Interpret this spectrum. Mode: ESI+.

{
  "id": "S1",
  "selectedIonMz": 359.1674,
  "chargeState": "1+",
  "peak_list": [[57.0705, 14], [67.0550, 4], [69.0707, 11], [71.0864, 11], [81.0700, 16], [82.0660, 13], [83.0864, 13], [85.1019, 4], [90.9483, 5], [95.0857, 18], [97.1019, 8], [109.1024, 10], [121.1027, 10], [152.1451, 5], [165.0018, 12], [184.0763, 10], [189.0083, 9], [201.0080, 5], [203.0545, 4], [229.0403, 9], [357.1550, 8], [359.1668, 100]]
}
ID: Small ions: 109.1024 C8H13+, 97.1019 C7H13+, 95.0857 C7H11+, 85.1019 C6H13+, 83.0864 C6H11+, 82.0660 C5H8N+, 81.0700 C6H9+, 71.0864 C5H11+, 69.0707 C5H9+, 67.0550 C5H7+, 57.0705 C4H9+. It comes off at 5.7 min.

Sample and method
Source: Mus musculus
Instrument: Q-Exactive
Preparation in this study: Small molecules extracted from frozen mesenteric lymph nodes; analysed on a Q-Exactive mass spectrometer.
Genotype: LDLR knockout
Medium: high-fat diet
Material: mesenteric lymph node
Time: 4 weeks
Treatment: IHH exposure in chamber
Latitude and longitude as deposited: 32.84 N, 117.26 W
Study: Mouse Mesenteric Lymph Node Metabolites
